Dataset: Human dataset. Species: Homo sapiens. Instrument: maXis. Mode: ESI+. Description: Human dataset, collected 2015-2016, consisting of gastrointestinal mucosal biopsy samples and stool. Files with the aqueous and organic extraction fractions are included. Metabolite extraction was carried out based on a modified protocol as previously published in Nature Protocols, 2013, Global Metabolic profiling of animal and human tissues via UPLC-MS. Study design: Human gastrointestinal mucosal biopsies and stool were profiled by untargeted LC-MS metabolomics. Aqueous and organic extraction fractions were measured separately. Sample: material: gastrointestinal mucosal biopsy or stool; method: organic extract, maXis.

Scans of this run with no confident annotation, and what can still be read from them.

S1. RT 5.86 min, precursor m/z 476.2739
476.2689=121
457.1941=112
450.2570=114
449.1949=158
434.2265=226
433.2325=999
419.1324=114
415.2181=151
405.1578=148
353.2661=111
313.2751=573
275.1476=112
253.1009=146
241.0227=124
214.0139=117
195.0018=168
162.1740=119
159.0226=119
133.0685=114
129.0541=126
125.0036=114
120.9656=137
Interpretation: Tentatively the lipid LPE 16:0 (C21H44NO7P, [M+Na]+).
Peak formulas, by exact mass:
476.2689: C21H44NNaO7P+ (precursor)
434.2265: C18H38NNaO7P+ (C3H6 lost)
433.2325: C19H39NaO7P+ (C2H5N lost)
415.2181: C19H37NaO6P+ (C2H7NO lost)
353.2661: C19H38NaO4+
313.2751: C19H37O3+
195.0018: C3H9NaO6P+
129.0541: C6H9O3+

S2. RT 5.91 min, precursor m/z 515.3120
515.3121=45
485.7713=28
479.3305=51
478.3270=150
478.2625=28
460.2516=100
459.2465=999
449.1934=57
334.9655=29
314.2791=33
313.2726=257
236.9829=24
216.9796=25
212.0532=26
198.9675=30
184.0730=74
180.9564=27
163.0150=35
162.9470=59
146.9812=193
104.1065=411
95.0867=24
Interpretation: Losses from the precursor: C4H8 to 459.2465. Small ions: 104.1065 C5H14NO+. Formula: undetermined. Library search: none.

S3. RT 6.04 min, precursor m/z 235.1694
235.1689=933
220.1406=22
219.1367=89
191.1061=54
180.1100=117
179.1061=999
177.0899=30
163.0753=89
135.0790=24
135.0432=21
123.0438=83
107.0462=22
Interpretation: [M+H]+ of C15H22O2, probably 3,5-Ditert-butyl-4-hydroxybenzaldehyde, CC(C)(C)c1cc(C=O)cc(C(C)(C)C)c1O.
Peak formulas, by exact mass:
235.1689: C15H23O2+ (precursor)
219.1367: C14H19O2+ (CH4 lost)
191.1061: C12H15O2+ (C3H8 lost)
179.1061: C11H15O2+ (*c1cc(C=O)cc(C(C)(C)C)c1O)
163.0753: C10H11O2+ (C5H12 lost)
123.0438: C7H7O2+
Chance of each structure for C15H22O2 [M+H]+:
3,5-Ditert-butyl-4-hydroxybenzaldehyde, CC(C)(C)c1cc(C=O)cc(C(C)(C)C)c1O: 89%
3,5-Di-tert-butylsalicylaldehyde, CC(C)(C)c1cc(C=O)c(O)c(C(C)(C)C)c1: 5%
something else: 6%

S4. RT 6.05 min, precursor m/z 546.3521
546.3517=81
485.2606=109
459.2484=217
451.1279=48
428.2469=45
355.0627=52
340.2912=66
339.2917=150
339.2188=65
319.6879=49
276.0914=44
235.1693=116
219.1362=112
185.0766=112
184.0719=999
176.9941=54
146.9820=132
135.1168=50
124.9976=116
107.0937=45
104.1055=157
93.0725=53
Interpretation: C28H53NO7P+; most likely C28H52NO7P as [M+H]+. No structure assigned. Likely class: Glycerophospholipids.
Peak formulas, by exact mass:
546.3517: C28H53NO7P+ (precursor)
459.2484: C23H40O7P+ (C5H13N lost)
235.1693: C15H23O2+
219.1362: C14H19O2+
184.0719: C5H15NO4P+
176.9941: C5H6O5P+
135.1168: C10H15+
104.1055: C5H14NO+

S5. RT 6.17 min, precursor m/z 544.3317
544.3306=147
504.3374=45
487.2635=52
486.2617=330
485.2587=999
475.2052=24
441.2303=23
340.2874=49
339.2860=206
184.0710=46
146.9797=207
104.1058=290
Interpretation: C26H52NNaO7P+; most likely C26H52NO7P as [M+Na]+. No structure assigned. A better scan would help confirm this.
Peak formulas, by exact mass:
544.3306: C26H52NNaO7P+ (precursor)
485.2587: C23H43NaO7P+ (C3H9N lost)
104.1058: C5H14NO+

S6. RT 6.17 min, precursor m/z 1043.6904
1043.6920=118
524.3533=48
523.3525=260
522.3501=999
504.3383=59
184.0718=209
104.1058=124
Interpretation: Tentative composition C52H105N2O14P2+. Another ion of the same compound would help confirm this. Much of the strong signal is not assigned to this ion.

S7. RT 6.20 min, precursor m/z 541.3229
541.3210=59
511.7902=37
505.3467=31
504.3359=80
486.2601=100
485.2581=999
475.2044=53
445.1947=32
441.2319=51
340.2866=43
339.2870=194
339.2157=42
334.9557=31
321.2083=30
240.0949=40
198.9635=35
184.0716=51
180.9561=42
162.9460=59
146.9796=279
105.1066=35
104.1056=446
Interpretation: Losses from the precursor: C4H8 to 485.2581. Small ions: 104.1056 C5H14NO+. Formula: undetermined. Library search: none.

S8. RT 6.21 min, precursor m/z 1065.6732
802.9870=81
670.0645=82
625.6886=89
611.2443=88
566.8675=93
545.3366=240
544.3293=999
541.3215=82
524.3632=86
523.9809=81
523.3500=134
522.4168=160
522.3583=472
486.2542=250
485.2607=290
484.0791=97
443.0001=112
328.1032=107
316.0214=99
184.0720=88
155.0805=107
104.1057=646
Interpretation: Tentative composition C52H104N2NaO14P2+. A better scan would help confirm this. Much of the strong signal is not assigned to this ion.

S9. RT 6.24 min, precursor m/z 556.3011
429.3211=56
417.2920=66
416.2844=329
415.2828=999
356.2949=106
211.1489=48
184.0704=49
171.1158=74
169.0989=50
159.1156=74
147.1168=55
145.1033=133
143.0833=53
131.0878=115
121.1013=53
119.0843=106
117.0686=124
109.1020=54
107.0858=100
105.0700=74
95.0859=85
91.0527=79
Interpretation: Tentative composition C28H47NO8P+.
Peak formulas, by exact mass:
415.2828: C26H39O4+
356.2949: C24H38NO+
211.1489: C16H19+
171.1158: C13H15+
169.0989: C6H18O3P+
159.1156: C12H15+
147.1168: C11H15+
121.1013: C9H13+
119.0843: C9H11+
117.0686: C9H9+
109.1020: C8H13+
107.0858: C8H11+
105.0700: C8H9+
95.0859: C7H11+
91.0527: C7H7+

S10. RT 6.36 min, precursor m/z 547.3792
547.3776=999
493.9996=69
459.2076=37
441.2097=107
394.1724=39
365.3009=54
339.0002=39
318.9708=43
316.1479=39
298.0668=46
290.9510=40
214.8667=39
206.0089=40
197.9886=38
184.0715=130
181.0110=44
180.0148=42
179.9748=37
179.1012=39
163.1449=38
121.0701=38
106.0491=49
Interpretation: Small ions: 106.0491 C3H8NO3+. Formula: undetermined. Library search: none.

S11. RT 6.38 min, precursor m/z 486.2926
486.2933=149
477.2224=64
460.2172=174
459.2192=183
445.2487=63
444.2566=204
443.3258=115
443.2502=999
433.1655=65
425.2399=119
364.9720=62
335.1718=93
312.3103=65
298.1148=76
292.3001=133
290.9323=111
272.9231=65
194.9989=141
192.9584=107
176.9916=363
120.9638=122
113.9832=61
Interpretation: Probably LPE O-18:2, C23H46NO6P, as [M+Na]+.
Peak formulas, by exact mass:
486.2933: C23H46NNaO6P+ (precursor)
443.2502: C21H41NaO6P+ (C2H5N lost)
425.2399: C21H39NaO5P+ (C2H7NO lost)
298.1148: C12H22NNaO4P+
292.3001: C20H38N+
176.9916: C3H7NaO5P+

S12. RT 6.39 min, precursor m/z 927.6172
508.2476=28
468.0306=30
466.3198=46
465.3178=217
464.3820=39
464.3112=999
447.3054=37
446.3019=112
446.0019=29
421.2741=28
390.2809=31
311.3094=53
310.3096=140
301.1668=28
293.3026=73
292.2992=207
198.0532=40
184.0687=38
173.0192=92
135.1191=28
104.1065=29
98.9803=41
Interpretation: Tentatively the lipid LPE O-18:2 (C23H46NO6P, [2M+H]+). Another ion of the same compound would help confirm this.
Peak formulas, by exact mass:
310.3096: C20H40NO+
292.2992: C20H38N+

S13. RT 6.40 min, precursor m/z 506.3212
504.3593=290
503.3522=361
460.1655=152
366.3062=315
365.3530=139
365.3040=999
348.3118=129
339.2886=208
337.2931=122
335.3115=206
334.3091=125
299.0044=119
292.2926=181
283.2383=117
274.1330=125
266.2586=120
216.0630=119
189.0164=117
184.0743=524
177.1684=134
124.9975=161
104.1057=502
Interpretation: The ion is C25H49NO7P+. A better scan would help confirm this.

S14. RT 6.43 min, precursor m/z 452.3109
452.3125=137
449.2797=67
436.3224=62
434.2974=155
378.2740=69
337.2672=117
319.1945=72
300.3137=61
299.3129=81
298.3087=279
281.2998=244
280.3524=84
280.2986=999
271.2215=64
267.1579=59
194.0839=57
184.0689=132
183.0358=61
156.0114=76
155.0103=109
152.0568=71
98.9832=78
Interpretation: Tentatively the lipid LPE O-17:1 (C22H46NO6P, [M+H]+).
Peak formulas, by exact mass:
452.3125: C22H47NO6P+ (precursor)
378.2740: C19H41NO4P+ (C3H6O2 lost)
298.3087: C19H40NO+
280.2986: C19H38N+
155.0103: C3H8O5P+
98.9832: H4O4P+

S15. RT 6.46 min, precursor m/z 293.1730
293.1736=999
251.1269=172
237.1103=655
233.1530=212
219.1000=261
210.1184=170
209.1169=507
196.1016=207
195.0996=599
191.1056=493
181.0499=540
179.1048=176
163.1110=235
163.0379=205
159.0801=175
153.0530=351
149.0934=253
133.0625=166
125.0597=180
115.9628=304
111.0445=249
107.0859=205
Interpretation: C17H25O4+; most likely C17H24O4 as [M+H]+. No structure assigned.
Peak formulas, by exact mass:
293.1736: C17H25O4+ (precursor)
251.1269: C14H19O4+ (C3H6 lost)
237.1103: C13H17O4+ (C4H8 lost)
233.1530: C15H21O2+ (C2H4O2 lost)
219.1000: C13H15O3+ (C4H10O lost)
209.1169: C12H17O3+ (C5H8O lost)
195.0996: C11H15O3+ (C6H10O lost)
191.1056: C12H15O2+
181.0499: C9H9O4+
179.1048: C11H15O2+
163.1110: C11H15O+
163.0379: C9H7O3+
159.0801: C11H11O+
153.0530: C8H9O3+
125.0597: C7H9O2+
111.0445: C6H7O2+
107.0859: C8H11+
Chance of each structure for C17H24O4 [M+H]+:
CCC(C)C(=O)c1c(OC)cc2c(c1O)CCC(C)(C)O2: 11%
something else: 89%

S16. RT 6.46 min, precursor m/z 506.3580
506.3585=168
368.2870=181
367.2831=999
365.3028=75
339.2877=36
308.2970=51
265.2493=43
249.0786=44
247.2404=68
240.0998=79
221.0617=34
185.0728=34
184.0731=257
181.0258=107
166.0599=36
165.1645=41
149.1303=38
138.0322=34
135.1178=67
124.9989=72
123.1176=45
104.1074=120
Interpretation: The ion is C26H53NO6P+.

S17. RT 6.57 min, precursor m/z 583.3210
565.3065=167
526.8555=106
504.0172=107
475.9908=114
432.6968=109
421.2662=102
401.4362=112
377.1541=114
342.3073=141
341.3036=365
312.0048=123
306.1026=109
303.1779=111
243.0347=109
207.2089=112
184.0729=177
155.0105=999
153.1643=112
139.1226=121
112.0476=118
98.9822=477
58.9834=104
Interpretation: Tentative composition C32H48NaO8+. A better scan would help confirm this.
Peak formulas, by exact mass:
565.3065: C32H46NaO7+ (H2O lost)
421.2662: C26H38NaO3+
377.1541: C18H26NaO7+
341.3036: C21H41O3+
153.1643: C11H21+

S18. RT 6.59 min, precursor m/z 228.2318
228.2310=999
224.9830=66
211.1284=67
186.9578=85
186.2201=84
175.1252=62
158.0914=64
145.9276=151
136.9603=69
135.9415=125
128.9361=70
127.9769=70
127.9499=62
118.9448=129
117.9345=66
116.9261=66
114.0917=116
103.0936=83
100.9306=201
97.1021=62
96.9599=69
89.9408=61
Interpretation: Losses from the precursor: C2H2O to 186.2201. Small ions: 97.1021 C7H13+. Formula: undetermined. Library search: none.

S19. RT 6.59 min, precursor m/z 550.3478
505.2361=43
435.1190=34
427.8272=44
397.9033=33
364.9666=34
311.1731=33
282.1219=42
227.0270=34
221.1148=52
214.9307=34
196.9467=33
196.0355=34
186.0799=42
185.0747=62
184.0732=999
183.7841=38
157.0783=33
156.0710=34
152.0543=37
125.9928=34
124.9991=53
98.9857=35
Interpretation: C27H53NO8P+; most likely C27H52NO8P as [M+H]+. No structure assigned. Likely class: Glycerophospholipids.
Peak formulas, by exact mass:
221.1148: C13H17O3+
184.0732: C5H15NO4P+
124.9991: C2H6O4P+

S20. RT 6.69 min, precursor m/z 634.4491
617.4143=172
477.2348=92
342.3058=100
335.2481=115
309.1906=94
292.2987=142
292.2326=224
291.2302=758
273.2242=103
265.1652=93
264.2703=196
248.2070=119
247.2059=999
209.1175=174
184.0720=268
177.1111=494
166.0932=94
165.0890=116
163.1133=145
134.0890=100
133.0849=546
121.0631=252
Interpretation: [M+NH4]+ of C33H60O10, probably Nonoxynol-9, CCCCCCCCCc1ccc(OCCOCCOCCOCCOCCOCCOCCOCCOCCO)cc1.
Peak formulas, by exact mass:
309.1906: C14H29O7+ (*CCOCCOCCOCCOCCOCCOCCO)
292.2987: C20H38N+
291.2302: C19H31O2+ (*CCOCCOc1ccc(CCCCCCCCC)cc1)
265.1652: C12H25O6+ (*CCOCCOCCOCCOCCOCCO)
247.2059: C17H27O+ (*CCOc1ccc(CCCCCCCCC)cc1)
209.1175: C12H17O3+
177.1111: C8H17O4+ (*CCOCCOCCOCCO)
165.0890: C10H13O2+
133.0849: C6H13O3+ (*CCOCCOCCO)
121.0631: C8H9O+
Chance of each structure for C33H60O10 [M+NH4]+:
Nonoxynol-9, CCCCCCCCCc1ccc(OCCOCCOCCOCCOCCOCCOCCOCCOCCO)cc1: 80%
CCC(C)CCC(CC)c1ccc(OCCOCCOCCOCCOCCOCCOCCOCCOCCO)cc1: 5%
CCC(C)CC(C)(CC)c1ccc(OCCOCCOCCOCCOCCOCCOCCOCCOCCO)cc1: 4%
CCCCCCCCCc1ccccc1OCCOCCOCCOCCOCCOCCOCCOCCOCCO: 3%
something else: 8%

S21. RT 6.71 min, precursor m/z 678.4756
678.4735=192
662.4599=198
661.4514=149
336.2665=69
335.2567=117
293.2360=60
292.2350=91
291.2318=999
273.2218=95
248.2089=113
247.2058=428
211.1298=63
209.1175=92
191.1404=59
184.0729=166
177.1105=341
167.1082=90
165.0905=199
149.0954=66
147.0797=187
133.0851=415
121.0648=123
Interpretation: C35H68NO11+; most likely C35H64O11 as [M+NH4]+. No structure assigned.
Peak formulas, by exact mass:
678.4735: C35H68NO11+ (precursor)
661.4514: C35H65O11+ (NH3 lost)
336.2665: C24H34N+
335.2567: C21H35O3+
291.2318: C19H31O2+
273.2218: C19H29O+
247.2058: C17H27O+
209.1175: C12H17O3+
177.1105: C8H17O4+
165.0905: C10H13O2+
149.0954: C10H13O+
147.0797: C10H11O+
133.0851: C6H13O3+
121.0648: C8H9O+
Chance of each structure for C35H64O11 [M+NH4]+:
CCCCCCCCCc1ccc(OCCOCCOCCOCCOCCOCCOCCOCCOCCOCCO)cc1: 27%
CCCCCCC(C)(C)c1ccc(OCCOCCOCCOCCOCCOCCOCCOCCOCCOCCO)cc1: 16%
CC(C)CC(C)CC(C)c1ccc(OCCOCCOCCOCCOCCOCCOCCOCCOCCOCCO)cc1: 4%
something else: 53%

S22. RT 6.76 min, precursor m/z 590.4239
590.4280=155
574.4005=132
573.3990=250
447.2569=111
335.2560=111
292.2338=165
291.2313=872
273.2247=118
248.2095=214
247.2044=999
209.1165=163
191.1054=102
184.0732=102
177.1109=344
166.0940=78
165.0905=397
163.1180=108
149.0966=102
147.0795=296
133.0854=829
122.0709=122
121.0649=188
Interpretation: [M+NH4]+ of C31H56O9; a weak lead is CCCCCCCCCc1ccc(OCCOCCOCCOCCOCCOCCOCCOCCO)cc1 or something close to it. Likely class: Benzene and substituted derivatives.
Peak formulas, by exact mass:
590.4280: C31H60NO9+ (precursor)
573.3990: C31H57O9+ (NH3 lost)
447.2569: C22H39O9+
291.2313: C19H31O2+
247.2044: C17H27O+
209.1165: C12H17O3+
191.1054: C12H15O2+
165.0905: C10H13O2+
149.0966: C10H13O+
147.0795: C10H11O+
121.0649: C8H9O+
Chance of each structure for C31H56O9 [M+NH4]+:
CCCCCCC(C)(C)c1ccc(OCCOCCOCCOCCOCCOCCOCCOCCO)cc1: 19%
CCCCCCCCCc1ccc(OCCOCCOCCOCCOCCOCCOCCOCCO)cc1: 19%
something else: 62%
